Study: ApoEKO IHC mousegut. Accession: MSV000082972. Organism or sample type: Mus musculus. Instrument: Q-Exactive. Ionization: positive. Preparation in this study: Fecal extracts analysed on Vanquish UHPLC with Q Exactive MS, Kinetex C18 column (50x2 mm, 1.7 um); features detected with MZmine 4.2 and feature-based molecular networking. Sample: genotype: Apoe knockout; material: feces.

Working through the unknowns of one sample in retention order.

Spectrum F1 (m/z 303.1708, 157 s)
303.1711 [4](precursor) 285.1236 [3] 258.1125 [3] 257.1287 [3] 182.0818 [6](C9H12NO3+) 181.1057 [11] 180.1024 [100](C10H14NO2+) 164.0708 [18](C9H10NO2+) 138.0919 [4] 136.0763 [4](C8H10NO+) 124.0762 [26](C7H10NO+) 120.0812 [3]
Result: Tentative composition C17H23N2O3+. Confidence 0.53.

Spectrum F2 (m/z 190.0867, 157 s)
190.0868 [62](precursor) 175.0633 [3] 167.9773 [6] 164.1073 [6] 163.0945 [4] 163.0584 [12] 162.0914 [34](C10H12NO+) 162.0551 [100](C9H8NO2+) 147.0683 [9] 146.0604 [5](C9H8NO+) 144.0448 [3] 139.9829 [3] 134.0969 [6](C9H12N+) 128.0196 [7] 121.9665 [4] 121.0652 [28](C8H9O+) 105.9631 [5] 91.0542 [4](C7H7+)
Result: Tentative composition C11H12NO2+. Confidence 0.70.

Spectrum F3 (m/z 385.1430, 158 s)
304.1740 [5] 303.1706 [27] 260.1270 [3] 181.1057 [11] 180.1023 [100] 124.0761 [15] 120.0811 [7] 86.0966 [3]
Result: Tentative formulas, best first: C17H25N2O6S+ (score 0.71, explains 87%). Top candidate: [M+H]+ of C17H24N2O6S. Assuming C17H25N2O6S+: peaks explained: 303.1706 C17H23N2O3+, 180.1023 C10H14NO2+, 124.0761 C7H10NO+, 120.0811 C8H10N+. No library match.

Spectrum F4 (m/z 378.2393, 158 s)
279.1707 [8](C15H23N2O3+) 233.1651 [7](C14H21N2O+) 221.1287 [4](C12H17N2O2+) 219.1496 [9](C13H19N2O+) 214.1642 [3] 213.1603 [25](C11H21N2O2+) 186.1689 [8] 185.1655 [71](C10H21N2O+) 166.0866 [9](C9H12NO2+) 133.0864 [6] 121.0846 [5] 120.0812 [45](C8H10N+) 89.0598 [11] 87.1000 [6] 86.0966 [100](C5H12N+) 73.0845 [3] 72.0811 [77](C4H10N+) 70.0655 [9](C4H8N+)
Result: Tentatively Val-Ile-Phe, CCC(C)C(NC(=O)C(N)C(C)C)C(=O)NC(Cc1ccccc1)C(=O)O or a related isomer (C20H31N3O4, [M+H]+). Class: Polypeptides. Confidence 0.52.
Structure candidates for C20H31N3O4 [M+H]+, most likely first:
  19% Val-Leu-Phe, CC(C)CC(NC(=O)C(N)C(C)C)C(=O)NC(Cc1ccccc1)C(=O)O
  8% Val-Ile-Phe, CCC(C)C(NC(=O)C(N)C(C)C)C(=O)NC(Cc1ccccc1)C(=O)O
  73% not listed

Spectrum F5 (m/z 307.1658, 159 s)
307.1660 [3](precursor) 191.1185 [12](C11H15N2O+) 184.0975 [15](C9H14NO3+) 183.0852 [4] 182.0818 [32](C9H12NO3+) 167.0899 [3] 166.0865 [32](C9H12NO2+) 165.0743 [10] 165.0551 [3] 164.0708 [100](C9H10NO2+) 152.0709 [9](C8H10NO2+) 138.0919 [18](C8H12NO+) 136.0763 [14](C8H10NO+) 126.0918 [9](C7H12NO+) 125.0795 [5] 124.0762 [67](C7H10NO+)
Result: Tentative composition C16H23N2O4+. This scan alone may not settle the call. Confidence 0.82.

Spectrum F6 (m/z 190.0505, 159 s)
190.0506 [81](precursor) 167.9778 [2] 163.0585 [9] 162.0915 [5] 162.0552 [100](C9H8NO2+) 146.0605 [3] 144.0448 [2] 128.0198 [4] 121.0653 [5] 105.9632 [2]
Result: [M+H]+ of C10H7NO3; best candidate, uncertain: Kynurenic acid, O=C(O)c1cc(=O)c2ccccc2[nH]1. Class: Quinolines and derivatives. Confidence 0.54.
Structure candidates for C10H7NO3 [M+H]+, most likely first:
  54% Kynurenic acid, O=C(O)c1cc(=O)c2ccccc2[nH]1
  5% 8-hydroxy-2-quinolinecarboxylic acid, O=C(O)c1ccc2cccc(O)c2n1
  41% not listed

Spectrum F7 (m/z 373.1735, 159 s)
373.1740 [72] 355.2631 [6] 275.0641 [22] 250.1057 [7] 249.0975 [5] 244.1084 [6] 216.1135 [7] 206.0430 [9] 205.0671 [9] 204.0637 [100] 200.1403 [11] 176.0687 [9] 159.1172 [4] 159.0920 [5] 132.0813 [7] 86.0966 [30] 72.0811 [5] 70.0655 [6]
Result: Small ions: 159.0920 C10H11N2+, 132.0813 C9H10N+, 86.0966 C5H12N+, 70.0655 C4H8N+. Possible markers: 86.0966 (leucine or isoleucine immonium). Tentative formulas, best first: C16H21N8O3+ (score 0.11, explains 91%). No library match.

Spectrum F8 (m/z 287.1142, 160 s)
273.0987 [22](C13H13N4O3+) 257.1039 [7](C13H13N4O2+) 255.0880 [6](C13H11N4O2+) 231.0965 [9] 230.0928 [68](C12H12N3O2+) 202.0984 [4](C11H12N3O+) 186.1034 [15](C11H12N3+) 184.0875 [7](C11H10N3+) 176.0906 [11] 175.0871 [100](C10H11N2O+) 157.0762 [9](C10H9N2+) 131.0691 [17] 130.0657 [75](C9H8N+) 124.0761 [5](C7H10NO+) 121.0652 [5](C8H9O+) 89.0421 [9] 86.0967 [7] 70.0655 [5](C4H8N+)
Result: Tentative composition C14H15N4O3+. Confidence 0.88.
